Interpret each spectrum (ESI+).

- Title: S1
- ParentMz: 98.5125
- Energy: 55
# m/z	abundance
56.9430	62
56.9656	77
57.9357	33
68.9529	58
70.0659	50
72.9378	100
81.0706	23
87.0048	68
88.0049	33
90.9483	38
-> No confident match or formula. Retention time: 0.8 min.

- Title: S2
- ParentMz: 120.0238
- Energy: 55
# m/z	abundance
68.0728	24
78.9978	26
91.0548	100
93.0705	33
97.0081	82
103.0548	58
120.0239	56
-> Unassigned. Retention time: 0.8 min.

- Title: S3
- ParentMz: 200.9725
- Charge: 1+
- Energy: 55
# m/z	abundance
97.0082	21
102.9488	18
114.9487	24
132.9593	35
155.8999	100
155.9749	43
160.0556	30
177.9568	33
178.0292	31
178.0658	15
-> Likely inorganic or metal-containing ion. Confidence 0.80. Retention time: 0.8 min.

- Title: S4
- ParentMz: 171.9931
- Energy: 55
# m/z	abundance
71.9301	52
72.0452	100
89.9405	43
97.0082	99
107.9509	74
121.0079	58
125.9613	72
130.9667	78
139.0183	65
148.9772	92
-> Likely inorganic or metal-containing ion. A better scan would help confirm this. Confidence 0.78. Retention time: 0.7 min.

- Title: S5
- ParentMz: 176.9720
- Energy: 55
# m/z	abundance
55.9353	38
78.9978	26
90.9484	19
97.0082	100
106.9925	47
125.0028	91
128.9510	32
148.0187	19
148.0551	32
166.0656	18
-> Likely inorganic or metal-containing ion. A better scan would help confirm this. Confidence 0.78. Retention time: 0.7 min.

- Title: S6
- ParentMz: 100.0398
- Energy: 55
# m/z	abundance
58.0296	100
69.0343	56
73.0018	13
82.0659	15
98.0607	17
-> Neutral losses: C2H2O to 58.0296. Low-mass fragments fit 69.0343 C4H5O+. The spectrum may be mixed. Retention time: 0.7 min.

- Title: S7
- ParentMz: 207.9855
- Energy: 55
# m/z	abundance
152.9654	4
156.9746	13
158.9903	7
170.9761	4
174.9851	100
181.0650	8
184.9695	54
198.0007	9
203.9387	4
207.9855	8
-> Likely inorganic or metal-containing ion. Confidence 0.80. Retention time: 0.8 min.

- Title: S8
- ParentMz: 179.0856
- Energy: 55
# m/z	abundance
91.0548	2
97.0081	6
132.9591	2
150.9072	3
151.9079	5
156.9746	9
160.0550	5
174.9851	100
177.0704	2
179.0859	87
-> Composition C14H11+; not identified further. A better scan would help confirm this. Retention time: 0.6 min.

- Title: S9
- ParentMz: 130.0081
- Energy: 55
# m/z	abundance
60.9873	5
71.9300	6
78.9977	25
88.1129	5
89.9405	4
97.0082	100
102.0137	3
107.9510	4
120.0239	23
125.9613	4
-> Reads as aluminium adduct ion (AlC3H5NO3+). Confidence 0.52. Retention time: 0.8 min.

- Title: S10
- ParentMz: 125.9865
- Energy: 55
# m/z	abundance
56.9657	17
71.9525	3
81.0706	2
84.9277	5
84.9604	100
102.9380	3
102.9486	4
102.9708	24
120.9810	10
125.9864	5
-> Reads as calcium adduct ion (CaC3H4NO2+). Confidence 0.65. Retention time: 0.7 min.

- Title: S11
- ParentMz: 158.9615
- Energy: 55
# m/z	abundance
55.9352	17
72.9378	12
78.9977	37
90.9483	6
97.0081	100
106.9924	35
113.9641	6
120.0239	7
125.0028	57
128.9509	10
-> Likely inorganic or metal-containing ion. A better scan would help confirm this. Confidence 0.78. Retention time: 0.7 min.

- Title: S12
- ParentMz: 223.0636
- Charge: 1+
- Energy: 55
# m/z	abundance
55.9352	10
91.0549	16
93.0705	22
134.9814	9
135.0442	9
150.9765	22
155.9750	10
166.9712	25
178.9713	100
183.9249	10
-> Low-mass fragments fit 93.0705 C7H9+, 91.0549 C7H7+. Often a marker: 91.0549 (benzyl or tropylium); isomers are possible. Retention time: 0.8 min.

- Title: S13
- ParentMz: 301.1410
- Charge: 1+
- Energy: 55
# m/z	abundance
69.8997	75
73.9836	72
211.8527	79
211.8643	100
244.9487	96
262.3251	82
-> Composition C16H22NaO4+; not identified further. This ion alone may not settle the call. Some main peaks are unassigned, so the spectrum may be mixed. Retention time: 0.8 min.

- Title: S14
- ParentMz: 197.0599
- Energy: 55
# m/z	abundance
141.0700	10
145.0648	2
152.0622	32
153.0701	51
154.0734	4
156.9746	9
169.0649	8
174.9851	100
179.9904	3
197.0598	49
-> Ion C13H9O2+, likely [M+H]+ of C13H8O2; structure open. Retention time: 0.8 min.

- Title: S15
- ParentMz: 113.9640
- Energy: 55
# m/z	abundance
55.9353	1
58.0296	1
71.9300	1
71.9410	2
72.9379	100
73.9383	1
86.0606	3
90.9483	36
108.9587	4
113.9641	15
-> Reads as iron adduct ion (FeC2H4NO+). Confidence 0.97. Retention time: 0.7 min.

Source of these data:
Source: Bacteroides fragilis
Instrument: Thermo Q-Exactive HF
Sample: method: Fmoc-derivatization-LC-HRMS; treatment: 13C-labelled inulin tracer; strain: ATCC 25285; time: 24 h; material: microbial cells; sample source: Bacteroides fragilis cells
Title: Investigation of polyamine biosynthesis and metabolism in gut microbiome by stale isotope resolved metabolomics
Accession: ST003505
